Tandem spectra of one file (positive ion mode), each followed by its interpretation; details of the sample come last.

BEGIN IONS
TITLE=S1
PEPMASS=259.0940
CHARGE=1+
55.0547 99 C4H7+
67.0546 80 C5H7+
69.0702 116 C5H9+
71.0858 84 C5H11+
81.0702 177 C6H9+
83.0857 87 C6H11+
93.0700 138 C7H9+
95.0856 151 C7H11+
97.0649 101 C6H9O+
99.0803 97 C6H11O+
105.0699 77 C8H9+
107.0856 93 C8H11+
109.1012 119 C8H13+
121.1012 93
139.1124 102 C9H15O+
145.1012 75 C11H13+
223.1331 86
259.0941 999 C13H16NaO4+ (precursor)
END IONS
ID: C13H16NaO4+; most likely C13H16O4 as [M+Na]+. No structure assigned. Observed at 3.1 min.

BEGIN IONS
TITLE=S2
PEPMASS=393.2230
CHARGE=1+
81.0701 248 C6H9+
85.0649 240 C5H9O+
93.0700 281 C7H9+
95.0857 375 C7H11+
96.0445 363
99.0442 411 C5H7O2+
99.0805 231 C6H11O+
107.0856 324 C8H11+
109.0649 295 C7H9O+
109.1014 253 C8H13+
121.1013 226
123.0807 285
125.0963 460
127.1118 266 C8H15O+
133.1013 249 C10H13+
163.1118 209 C11H15O+
205.1226 209 C13H17O2+
393.2252 999 C20H34NaO6+ (precursor)
END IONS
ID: C20H34NaO6+; most likely C20H34O6 as [M+Na]+. No structure assigned. Observed at 3.1 min.

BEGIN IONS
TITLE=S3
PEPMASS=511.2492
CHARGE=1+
59.0496 26 C3H7O+
81.0701 26 C6H9+
95.0492 25 C6H7O+
95.0856 31 C7H11+
97.1013 26 C7H13+
99.0442 40 C5H7O2+
107.0857 40 C8H11+
109.0648 31 C7H9O+
123.0805 31
125.0962 60
137.0598 33 C8H9O2+
153.0911 27 C9H13O2+
183.1020 29 C10H15O3+
189.1119 27 C9H17O4+
267.1204 232 C12H20NaO5+
268.1243 26
323.1467 74 C15H24NaO6+
511.2505 999 C24H40NaO10+ (precursor)
END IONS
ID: Ion formula probably C24H40NaO10+. Observed at 3.1 min.

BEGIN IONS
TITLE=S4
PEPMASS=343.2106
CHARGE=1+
81.0701 457 C6H9+
93.0700 429 C7H9+
95.0856 676 C7H11+
97.0649 349 C6H9O+
97.1013 423 C7H13+
99.0806 350 C6H11O+
105.0336 688 C7H5O+
107.0857 475 C8H11+
109.1013 459 C8H13+
121.1013 424
123.0805 521
125.0962 695
163.0756 999 C10H11O2+
189.1123 447 C9H17O4+
273.1848 388
291.1950 898
309.2055 347
343.2091 383 C18H31O6+ (precursor)
END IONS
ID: C18H31O6+; most likely C18H30O6 as [M+H]+. No structure assigned. Observed at 3.1 min.

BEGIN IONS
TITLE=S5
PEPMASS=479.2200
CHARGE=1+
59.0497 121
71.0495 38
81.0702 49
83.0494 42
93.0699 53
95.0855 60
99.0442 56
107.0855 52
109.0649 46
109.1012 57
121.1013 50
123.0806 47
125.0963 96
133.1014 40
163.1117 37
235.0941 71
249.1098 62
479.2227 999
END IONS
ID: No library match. No confident formula. Low-mass fragments fit 133.1014 C10H13+, 109.1012 C8H13+, 109.0649 C7H9O+, 107.0855 C8H11+, 99.0442 C5H7O2+, 95.0855 C7H11+, 93.0699 C7H9+, 83.0494 C5H7O+, 81.0702 C6H9+, 71.0495 C4H7O+, 59.0497 C3H7O+. Observed at 3.1 min.

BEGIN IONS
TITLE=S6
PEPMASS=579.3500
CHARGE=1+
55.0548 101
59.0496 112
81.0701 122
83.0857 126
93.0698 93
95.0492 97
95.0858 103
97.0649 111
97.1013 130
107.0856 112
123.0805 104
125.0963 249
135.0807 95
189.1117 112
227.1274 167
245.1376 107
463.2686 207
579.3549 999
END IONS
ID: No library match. Formula candidates: C32H51O9+ (score 0.19, explains 100%). Low-mass fragments fit 135.0807 C9H11O+, 107.0856 C8H11+, 97.1013 C7H13+, 97.0649 C6H9O+, 95.0858 C7H11+, 95.0492 C6H7O+, 93.0698 C7H9+, 83.0857 C6H11+, 81.0701 C6H9+, 59.0496 C3H7O+, 55.0548 C4H7+. Observed at 3.1 min.

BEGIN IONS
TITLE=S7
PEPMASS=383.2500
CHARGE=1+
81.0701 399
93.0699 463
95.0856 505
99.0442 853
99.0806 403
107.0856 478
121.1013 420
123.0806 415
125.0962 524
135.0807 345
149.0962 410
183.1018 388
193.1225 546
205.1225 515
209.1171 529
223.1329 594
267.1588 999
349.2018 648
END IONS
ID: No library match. No confident formula. Low-mass fragments fit 149.0962 C10H13O+, 135.0807 C9H11O+, 107.0856 C8H11+, 99.0806 C6H11O+, 99.0442 C5H7O2+, 95.0856 C7H11+, 93.0699 C7H9+, 81.0701 C6H9+. Observed at 3.0 min.

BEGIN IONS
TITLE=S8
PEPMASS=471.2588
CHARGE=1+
83.0857 210 C6H11+
93.0700 247 C7H9+
97.1012 583 C7H13+
107.0856 334 C8H11+
121.1012 528
125.0962 749
135.1169 249 C10H15+
139.1117 273 C9H15O+
163.1119 450 C11H15O+
181.1223 285 C11H17O2+
189.1123 344 C9H17O4+
191.1067 197 C12H15O2+
227.1280 999 C12H19O4+
245.0696 480
245.1382 493 C12H21O5+
263.0800 220
301.0954 265
471.2586 405 C24H39O9+ (precursor)
END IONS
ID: C24H39O9+; most likely C24H38O9 as [M+H]+. No structure assigned. Observed at 3.0 min.

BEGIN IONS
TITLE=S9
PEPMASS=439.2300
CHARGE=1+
81.0701 103 C6H9+
83.0857 144 C6H11+
93.0700 119 C7H9+
95.0857 133 C7H11+
99.0440 112 C5H7O2+
107.0857 126 C8H11+
109.0651 96 C7H9O+
111.0805 105 C7H11O+
121.1012 115
125.0962 166
149.0962 150 C10H13O+
163.1118 137 C11H15O+
195.0999 128 C9H16NaO3+
209.1159 136 C10H18NaO3+
213.1121 146 C11H17O4+
227.1277 196 C12H19O4+
265.1409 99 C13H22NaO4+
439.2284 999 C21H36NaO8+ (precursor)
END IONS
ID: C21H36NaO8+; most likely C21H36O8 as [M+Na]+. No structure assigned. A better scan would help confirm this. Observed at 3.1 min.

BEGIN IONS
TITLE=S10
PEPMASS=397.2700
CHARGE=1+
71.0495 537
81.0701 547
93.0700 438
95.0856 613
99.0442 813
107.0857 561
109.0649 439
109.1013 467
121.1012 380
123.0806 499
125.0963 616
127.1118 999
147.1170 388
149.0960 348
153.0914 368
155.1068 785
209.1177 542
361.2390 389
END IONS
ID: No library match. No confident formula. Low-mass fragments fit 155.1068 C9H15O2+, 147.1170 C11H15+, 127.1118 C8H15O+, 109.1013 C8H13+, 109.0649 C7H9O+, 107.0857 C8H11+, 99.0442 C5H7O2+, 95.0856 C7H11+, 93.0700 C7H9+, 81.0701 C6H9+, 71.0495 C4H7O+. Observed at 3.1 min.

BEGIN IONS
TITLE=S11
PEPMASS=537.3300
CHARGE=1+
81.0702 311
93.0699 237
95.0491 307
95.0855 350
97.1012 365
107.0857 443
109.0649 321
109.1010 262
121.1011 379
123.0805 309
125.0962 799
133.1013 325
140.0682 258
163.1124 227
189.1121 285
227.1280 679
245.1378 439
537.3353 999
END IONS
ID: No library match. No confident formula. Low-mass fragments fit 163.1124 C11H15O+, 133.1013 C10H13+, 109.1010 C8H13+, 109.0649 C7H9O+, 107.0857 C8H11+, 97.1012 C7H13+, 95.0855 C7H11+, 93.0699 C7H9+, 81.0702 C6H9+. Observed at 3.0 min.

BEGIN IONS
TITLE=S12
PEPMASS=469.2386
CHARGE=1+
81.0701 132 C6H9+
93.0700 101 C7H9+
95.0856 116 C7H11+
97.1013 193 C7H13+
99.0441 139 C5H7O2+
107.0857 136 C8H11+
109.0649 89 C7H9O+
123.0806 115
125.0962 297
133.1013 122 C10H13+
140.0683 185
183.1018 112 C10H15O3+
189.1119 152 C9H17O4+
211.0947 121 C9H16NaO4+
225.1105 140 C10H18NaO4+
227.1277 120 C12H19O4+
281.1360 114 C13H22NaO5+
469.2399 999 C22H38NaO9+ (precursor)
END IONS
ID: Ion formula probably C22H38NaO9+. Observed at 3.2 min.

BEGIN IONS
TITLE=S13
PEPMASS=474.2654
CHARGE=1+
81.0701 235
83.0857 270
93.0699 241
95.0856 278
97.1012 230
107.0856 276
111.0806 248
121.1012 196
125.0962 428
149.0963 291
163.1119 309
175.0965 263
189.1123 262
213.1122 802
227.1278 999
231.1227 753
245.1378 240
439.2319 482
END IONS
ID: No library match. No confident formula. Low-mass fragments fit 163.1119 C11H15O+, 149.0963 C10H13O+, 111.0806 C7H11O+, 107.0856 C8H11+, 97.1012 C7H13+, 95.0856 C7H11+, 93.0699 C7H9+, 83.0857 C6H11+, 81.0701 C6H9+. Observed at 3.1 min.

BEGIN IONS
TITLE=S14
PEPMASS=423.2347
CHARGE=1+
67.0545 86 C5H7+
81.0701 131 C6H9+
93.0700 93 C7H9+
95.0491 90 C6H7O+
95.0857 135 C7H11+
97.1013 133 C7H13+
99.0441 112 C5H7O2+
107.0856 159 C8H11+
109.1014 119 C8H13+
111.0804 86 C7H11O+
123.0807 110
125.0962 272
153.0914 99 C9H13O2+
189.1123 190 C9H17O4+
235.1310 126 C12H20NaO3+
265.1412 95 C13H22NaO4+
387.2408 116
423.2373 999 C21H36NaO7+ (precursor)
END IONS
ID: C21H36NaO7+; most likely C21H36O7 as [M+Na]+. No structure assigned. A better scan would help confirm this. Observed at 3.1 min.

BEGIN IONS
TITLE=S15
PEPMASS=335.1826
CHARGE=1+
81.0702 48 C6H9+
83.0858 28 C6H11+
93.0699 35 C7H9+
95.0494 37 C6H7O+
95.0856 71 C7H11+
99.0442 35 C5H7O2+
99.0807 32 C6H11O+
107.0857 44 C8H11+
109.0648 34 C7H9O+
109.1014 28 C8H13+
123.0805 45
125.0963 40
133.1010 26 C10H13+
141.0910 35 C8H13O2+
151.1119 31 C10H15O+
207.0998 39 C10H16NaO3+
221.0787 32 C10H14NaO4+
335.1832 999 C17H28NaO5+ (precursor)
END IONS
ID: C17H28NaO5+; most likely C17H28O5 as [M+Na]+. No structure assigned. A better scan would help confirm this. Observed at 3.2 min.

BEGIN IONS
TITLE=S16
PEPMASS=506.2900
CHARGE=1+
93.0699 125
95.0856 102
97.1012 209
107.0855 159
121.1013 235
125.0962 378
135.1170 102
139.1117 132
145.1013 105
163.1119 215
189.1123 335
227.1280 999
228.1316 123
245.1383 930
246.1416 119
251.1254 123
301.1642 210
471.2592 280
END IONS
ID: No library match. No confident formula. Low-mass fragments fit 163.1119 C11H15O+, 145.1013 C11H13+, 135.1170 C10H15+, 107.0855 C8H11+, 97.1012 C7H13+, 95.0856 C7H11+, 93.0699 C7H9+. Observed at 3.0 min.

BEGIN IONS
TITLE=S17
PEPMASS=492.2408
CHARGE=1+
59.0496 259 C3H7O+
81.0701 160 C6H9+
91.0542 181 C7H7+
93.0700 201 C7H9+
95.0492 502 C6H7O+
99.0442 162 C5H7O2+
105.0700 176 C8H9+
107.0856 178 C8H11+
109.0649 153 C7H9O+
117.0700 855 C9H9+
125.0963 330
131.0856 281 C10H11+
133.1013 429 C10H13+
157.1014 324 C12H13+
175.1119 999 C12H15O+
227.1277 255 C12H19O4+
235.1332 518 C14H19O3+
335.1832 262
END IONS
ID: C22H38NO11+; most likely C22H34O11 as [M+NH4]+. No structure assigned. A better scan would help confirm this. Observed at 3.0 min.

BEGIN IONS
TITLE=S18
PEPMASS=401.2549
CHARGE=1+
81.0701 790 C6H9+
83.0857 517 C6H11+
93.0700 585 C7H9+
95.0856 726 C7H11+
97.0649 541 C6H9O+
97.1014 506 C7H13+
99.0441 718 C5H7O2+
107.0856 667 C8H11+
109.1013 592 C8H13+
111.0806 552 C7H11O+
119.0855 464 C9H11+
121.1013 661
123.0806 523
125.0961 999
137.0962 504 C9H13O+
149.0963 479 C10H13O+
163.1117 463 C11H15O+
227.1275 497 C12H19O4+
END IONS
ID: C21H37O7+; most likely C21H36O7 as [M+H]+. No structure assigned. A better scan would help confirm this. Observed at 3.1 min.

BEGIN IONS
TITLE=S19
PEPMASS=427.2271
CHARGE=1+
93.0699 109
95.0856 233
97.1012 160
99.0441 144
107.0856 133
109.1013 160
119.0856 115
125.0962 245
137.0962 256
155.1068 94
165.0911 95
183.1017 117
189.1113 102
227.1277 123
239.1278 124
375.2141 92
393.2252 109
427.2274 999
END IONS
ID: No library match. No confident formula. Low-mass fragments fit 155.1068 C9H15O2+, 137.0962 C9H13O+, 119.0856 C9H11+, 109.1013 C8H13+, 107.0856 C8H11+, 97.1012 C7H13+, 95.0856 C7H11+, 93.0699 C7H9+. Observed at 3.1 min.

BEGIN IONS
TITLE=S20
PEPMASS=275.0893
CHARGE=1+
81.0701 574 C6H9+
91.0543 320 C7H7+
93.0701 333 C7H9+
95.0856 664 C7H11+
97.0649 623 C6H9O+
99.0442 801 C5H7O2+
99.0805 276 C6H11O+
105.0700 560 C8H9+
107.0857 288 C8H11+
109.1012 272 C8H13+
119.0857 430 C9H11+
123.0805 842
133.1013 516 C10H13+
141.0911 546 C8H13O2+
145.1010 311 C11H13+
147.1168 411 C11H15+
151.0757 275 C9H11O2+
275.0891 999 C13H16NaO5+ (precursor)
END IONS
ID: C13H16NaO5+; most likely C13H16O5 as [M+Na]+. No structure assigned. Observed at 3.0 min.

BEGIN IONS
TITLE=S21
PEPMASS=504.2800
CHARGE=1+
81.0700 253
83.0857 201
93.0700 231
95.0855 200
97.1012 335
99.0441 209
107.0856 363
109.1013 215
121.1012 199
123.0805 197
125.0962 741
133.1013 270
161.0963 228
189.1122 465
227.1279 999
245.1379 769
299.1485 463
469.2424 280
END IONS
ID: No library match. Formula candidates: C24H42NO10+ (score 0.79, explains 100%). The first would be C24H38O10 as [M+NH4]+. If C24H42NO10+: main product ions: 469.2424 C24H37O9+, 299.1485 C15H23O6+, 245.1379 C12H21O5+, 227.1279 C12H19O4+, 189.1122 C9H17O4+, 161.0963 C11H13O+, 133.1013 C10H13+, 109.1013 C8H13+, 107.0856 C8H11+, 99.0441 C5H7O2+, 97.1012 C7H13+, 95.0855 C7H11+, 93.0700 C7H9+, 83.0857 C6H11+, 81.0700 C6H9+. Precursor loses H2O + NH3 to 469.2424. Observed at 3.1 min.

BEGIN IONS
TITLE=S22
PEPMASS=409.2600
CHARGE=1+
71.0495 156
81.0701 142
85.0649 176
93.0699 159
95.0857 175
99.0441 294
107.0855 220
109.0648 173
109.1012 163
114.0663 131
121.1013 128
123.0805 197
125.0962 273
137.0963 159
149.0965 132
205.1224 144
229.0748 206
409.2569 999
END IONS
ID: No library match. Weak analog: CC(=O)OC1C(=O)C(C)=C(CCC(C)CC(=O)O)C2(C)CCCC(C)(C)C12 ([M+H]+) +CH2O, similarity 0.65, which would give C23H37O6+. Formula candidates: C24H33N4O2+ (score 0.54, explains 94%); C23H37O6+ (score 0.40, explains 90%). The first would be C24H32N4O2 as [M+H]+. If C24H33N4O2+: fragments: 205.1224 C13H17O2+, 149.0965 C10H13O+, 137.0963 C9H13O+, 114.0663 C4H8N3O+, 109.1012 C8H13+, 109.0648 C7H9O+, 107.0855 C8H11+, 99.0441 C5H7O2+, 95.0857 C7H11+, 93.0699 C7H9+, 85.0649 C5H9O+, 81.0701 C6H9+, 71.0495 C4H7O+. Observed at 3.1 min.

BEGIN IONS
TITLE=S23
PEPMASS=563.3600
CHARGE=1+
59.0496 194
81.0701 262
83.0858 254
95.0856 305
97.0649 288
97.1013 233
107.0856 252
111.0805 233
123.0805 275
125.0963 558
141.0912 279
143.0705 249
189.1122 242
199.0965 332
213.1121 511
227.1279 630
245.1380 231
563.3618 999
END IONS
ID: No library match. Formula candidates: C32H51O8+ (score 0.23, explains 100%). Low-mass fragments fit 143.0705 C7H11O3+, 141.0912 C8H13O2+, 107.0856 C8H11+, 97.1013 C7H13+, 97.0649 C6H9O+, 95.0856 C7H11+, 83.0858 C6H11+, 81.0701 C6H9+, 59.0496 C3H7O+. Observed at 3.1 min.

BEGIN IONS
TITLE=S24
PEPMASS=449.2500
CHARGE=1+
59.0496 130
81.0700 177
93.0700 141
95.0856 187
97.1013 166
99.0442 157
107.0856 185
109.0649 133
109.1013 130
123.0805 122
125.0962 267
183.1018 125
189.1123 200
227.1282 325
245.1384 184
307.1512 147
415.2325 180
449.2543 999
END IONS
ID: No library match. Formula candidates: C20H37N2O9+ (score 0.38, explains 95%). Low-mass fragments fit 109.1013 C8H13+, 109.0649 C7H9O+, 107.0856 C8H11+, 99.0442 C5H7O2+, 97.1013 C7H13+, 95.0856 C7H11+, 93.0700 C7H9+, 81.0700 C6H9+, 59.0496 C3H7O+. Observed at 3.1 min.

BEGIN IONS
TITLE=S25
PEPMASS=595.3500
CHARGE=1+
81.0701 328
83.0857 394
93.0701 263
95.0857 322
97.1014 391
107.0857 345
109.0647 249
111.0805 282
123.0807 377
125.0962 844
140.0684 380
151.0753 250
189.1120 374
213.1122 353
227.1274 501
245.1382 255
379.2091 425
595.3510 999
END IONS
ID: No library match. No confident formula. Low-mass fragments fit 111.0805 C7H11O+, 107.0857 C8H11+, 97.1014 C7H13+, 95.0857 C7H11+, 93.0701 C7H9+, 83.0857 C6H11+, 81.0701 C6H9+. Observed at 3.1 min.

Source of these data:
Organism or sample type: Homo sapiens
Mass spectrometer: Q Exactive
Time: day 4
Method: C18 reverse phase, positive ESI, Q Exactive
Material: oral cavity swab
Extract: ethanol-water (9:1)
Repository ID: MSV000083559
